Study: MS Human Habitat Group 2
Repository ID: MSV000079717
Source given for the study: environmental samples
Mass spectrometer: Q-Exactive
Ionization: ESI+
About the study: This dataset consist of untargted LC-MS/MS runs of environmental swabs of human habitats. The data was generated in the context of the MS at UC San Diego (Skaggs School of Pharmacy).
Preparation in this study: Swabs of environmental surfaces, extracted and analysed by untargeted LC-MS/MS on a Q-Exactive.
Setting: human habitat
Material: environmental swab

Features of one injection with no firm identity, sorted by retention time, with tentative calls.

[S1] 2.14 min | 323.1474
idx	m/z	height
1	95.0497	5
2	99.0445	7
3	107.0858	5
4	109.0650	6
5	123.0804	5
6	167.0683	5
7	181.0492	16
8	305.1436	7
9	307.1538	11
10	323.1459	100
Small ions: 109.0650 C7H9O+, 107.0858 C8H11+, 99.0445 C5H7O2+, 95.0497 C6H7O+. No confident formula. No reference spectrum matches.

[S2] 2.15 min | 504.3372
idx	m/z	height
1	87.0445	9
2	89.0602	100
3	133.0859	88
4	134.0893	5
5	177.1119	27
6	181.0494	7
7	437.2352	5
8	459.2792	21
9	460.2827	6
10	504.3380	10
Tentatively CCOCCOCCOCCOCCOCCOCCOCCOCCOCCOCCO (C22H46O11, [M+NH4]+). Confidence 0.63.
Candidates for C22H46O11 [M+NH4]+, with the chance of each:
  0.63 CCOCCOCCOCCOCCOCCOCCOCCOCCOCCOCCO
  0.03 OCCOCCOCCOCCOCCCCOCCOCCOCCOCCOCCO
  0.34 other
Fragment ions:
  87.0445 = C4H7O2+
  89.0602 = C4H9O2+
  133.0859 = C6H13O3+
  177.1119 = C8H17O4+
  181.0494 = C9H9O4+
  459.2792 = C20H43O11+
  504.3380 = C22H50NO11+ (precursor)

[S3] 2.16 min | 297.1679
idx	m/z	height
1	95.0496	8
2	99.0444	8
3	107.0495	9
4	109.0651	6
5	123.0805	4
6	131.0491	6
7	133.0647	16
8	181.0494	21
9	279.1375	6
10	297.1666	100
Small ions: 109.0651 C7H9O+, 99.0444 C5H7O2+, 95.0496 C6H7O+. No confident formula. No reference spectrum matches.

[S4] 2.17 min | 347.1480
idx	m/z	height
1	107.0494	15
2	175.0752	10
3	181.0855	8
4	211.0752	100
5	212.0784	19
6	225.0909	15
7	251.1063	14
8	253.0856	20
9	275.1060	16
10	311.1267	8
[M+H]+ of C19H22O6; a weak lead is Oc1ccc2cc1-c1cc(ccc1O)CC(O)C(O)CC(O)C(O)C2 or something close to it. Confidence 0.50.
Candidates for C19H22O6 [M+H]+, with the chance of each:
  0.35 Oc1ccc2cc1-c1cc(ccc1O)CC(O)C(O)CC(O)C(O)C2
  0.11 Oc1ccc2cc1-c1cc(ccc1O)CC(O)C(O)C(O)CC(O)C2
  0.54 other
Fragment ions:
  107.0494 = C7H7O+
  175.0752 = C11H11O2+
  181.0855 = C10H13O3+
  211.0752 = C14H11O2+
  225.0909 = C15H13O2+
  251.1063 = C17H15O2+
  253.0856 = C16H13O3+
  275.1060 = C19H15O2+
  311.1267 = C19H19O4+

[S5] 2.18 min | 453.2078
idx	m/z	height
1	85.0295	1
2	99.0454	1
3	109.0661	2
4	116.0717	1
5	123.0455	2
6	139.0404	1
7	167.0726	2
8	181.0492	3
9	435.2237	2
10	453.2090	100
No confident formula. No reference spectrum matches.

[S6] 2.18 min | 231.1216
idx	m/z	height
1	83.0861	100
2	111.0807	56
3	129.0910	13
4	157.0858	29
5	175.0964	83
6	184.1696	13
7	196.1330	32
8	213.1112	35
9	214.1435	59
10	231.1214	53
Ion C11H19O5+, likely [M+H]+ of C11H18O5; structure open. A better scan would help confirm this. Confidence 0.74.
Candidates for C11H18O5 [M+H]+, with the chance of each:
  0.17 8-(oxiran-2-ylmethoxy)-8-oxooctanoic acid, O=C(O)CCCCCCC(=O)OCC1CO1
  0.83 other
Fragment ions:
  83.0861 = C6H11+
  111.0807 = C7H11O+
  129.0910 = C7H13O2+
  157.0858 = C8H13O3+
  175.0964 = C8H15O4+
  231.1214 = C11H19O5+ (precursor)

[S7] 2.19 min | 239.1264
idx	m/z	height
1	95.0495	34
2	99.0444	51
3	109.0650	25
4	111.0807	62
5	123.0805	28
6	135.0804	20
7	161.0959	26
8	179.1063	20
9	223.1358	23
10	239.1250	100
Precursor loses C2H4O2 to 179.1063. Small ions: 111.0807 C7H11O+, 109.0650 C7H9O+, 99.0444 C5H7O2+, 95.0495 C6H7O+. No confident formula. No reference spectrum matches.

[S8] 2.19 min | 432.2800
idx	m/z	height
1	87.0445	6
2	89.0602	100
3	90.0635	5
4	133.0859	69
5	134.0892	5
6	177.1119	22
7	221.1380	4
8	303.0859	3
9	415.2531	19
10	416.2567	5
[M+NH4]+ of C18H38O10, probably Nonaethylene glycol, OCCOCCOCCOCCOCCOCCOCCOCCOCCO. Confidence 0.87.
Candidates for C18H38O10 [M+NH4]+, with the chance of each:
  0.87 Nonaethylene glycol, OCCOCCOCCOCCOCCOCCOCCOCCOCCO
  0.13 other
Fragment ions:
  87.0445 = C4H7O2+
  89.0602 = C4H9O2+ (*CCOCCO)
  133.0859 = C6H13O3+ (*CCOCCOCCO)
  177.1119 = C8H17O4+ (*CCOCCOCCOCCO)
  415.2531 = C18H39O10+

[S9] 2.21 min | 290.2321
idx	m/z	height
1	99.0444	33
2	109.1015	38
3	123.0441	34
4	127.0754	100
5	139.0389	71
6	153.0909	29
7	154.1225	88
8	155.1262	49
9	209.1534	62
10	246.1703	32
Ion formula probably C15H32NO4+. The call may need more than this one scan. Confidence 0.54.
Fragment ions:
  99.0444 = C5H7O2+
  109.1015 = C8H13+
  123.0441 = C7H7O2+
  127.0754 = C7H11O2+
  153.0909 = C9H13O2+
  154.1225 = C9H16NO+
  209.1534 = C13H21O2+
  246.1703 = C12H24NO4+

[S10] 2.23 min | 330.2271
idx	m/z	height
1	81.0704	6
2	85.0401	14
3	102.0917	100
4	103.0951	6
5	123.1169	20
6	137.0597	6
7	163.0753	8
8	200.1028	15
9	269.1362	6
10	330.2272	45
Ion C17H32NO5+, likely [M+H]+ of C17H31NO5; structure open. Class: Fatty Acyls. A better scan would help confirm this. Confidence 0.83.
Candidates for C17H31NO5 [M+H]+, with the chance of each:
  0.16 CCOC(=O)CCC(=O)OC1CC(C)(C)N(CCO)C(C)(C)C1 (in silico)
  0.03 CCOC(=O)CCC(=O)OC(C)N1C(C)(C)CC(O)CC1(C)C
  0.81 other
Fragment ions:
  81.0704 = C6H9+
  102.0917 = C5H12NO+
  123.1169 = C9H15+
  137.0597 = C8H9O2+
  163.0753 = C10H11O2+
  330.2272 = C17H32NO5+ (precursor)

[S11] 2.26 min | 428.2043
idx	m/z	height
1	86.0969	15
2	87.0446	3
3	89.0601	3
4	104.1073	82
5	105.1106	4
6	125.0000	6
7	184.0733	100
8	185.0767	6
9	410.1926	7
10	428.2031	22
Probably LPC 9:1;O2, C17H34NO9P, as [M+H]+. Confidence 0.76.
Fragment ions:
  86.0969 = C5H12N+
  104.1073 = C5H14NO+
  125.0000 = C2H6O4P+
  184.0733 = C5H15NO4P+
  410.1926 = C17H33NO8P+
  428.2031 = C17H35NO9P+ (precursor)

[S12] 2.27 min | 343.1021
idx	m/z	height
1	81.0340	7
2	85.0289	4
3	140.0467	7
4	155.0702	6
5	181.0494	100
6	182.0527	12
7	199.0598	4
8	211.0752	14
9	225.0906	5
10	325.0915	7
[M+H-H2O]+ of C15H20O10; a weak lead is COc1cc(C(=O)OCC2OC(O)C(O)C(O)C2O)cc(OC)c1O or something close to it. Confidence 0.52.
Candidates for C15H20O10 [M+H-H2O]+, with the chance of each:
  0.38 COc1cc(C(=O)OCC2OC(O)C(O)C(O)C2O)cc(OC)c1O
  0.06 Benzoic acid + 1O, 2MeO, O-Hex, COc1cc(C(=O)OC2OC(CO)C(O)C(O)C2O)cc(OC)c1O
  0.56 other
Fragment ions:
  81.0340 = C5H5O+
  155.0702 = C8H11O3+
  181.0494 = C9H9O4+
  211.0752 = C14H11O2+
  325.0915 = C15H17O8+

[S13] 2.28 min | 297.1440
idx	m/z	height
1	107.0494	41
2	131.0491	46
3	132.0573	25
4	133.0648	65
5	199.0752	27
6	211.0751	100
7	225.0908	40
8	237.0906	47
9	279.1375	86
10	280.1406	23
Small ions: 107.0494 C7H7O+. No confident formula. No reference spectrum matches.

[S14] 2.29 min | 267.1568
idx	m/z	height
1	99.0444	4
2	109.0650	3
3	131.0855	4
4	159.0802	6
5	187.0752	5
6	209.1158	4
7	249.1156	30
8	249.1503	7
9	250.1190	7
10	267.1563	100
Ion formula probably C13H24NaO4+. The call may need more than this one scan.

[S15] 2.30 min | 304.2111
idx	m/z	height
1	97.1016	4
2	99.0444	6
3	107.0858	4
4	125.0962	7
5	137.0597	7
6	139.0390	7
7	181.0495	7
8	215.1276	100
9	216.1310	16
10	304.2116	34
Ion C15H30NO5+, likely [M]+ of C15H30NO5; structure open. Confidence 0.75.
Candidates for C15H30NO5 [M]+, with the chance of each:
  0.18 C[N+](C)(CCO)CCOC(=O)CCCCCCCC(=O)O (in silico)
  0.82 other
Fragment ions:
  97.1016 = C7H13+
  99.0444 = C5H7O2+
  137.0597 = C8H9O2+
  139.0390 = C7H7O3+
  215.1276 = C11H19O4+
  304.2116 = C15H30NO5+ (precursor)
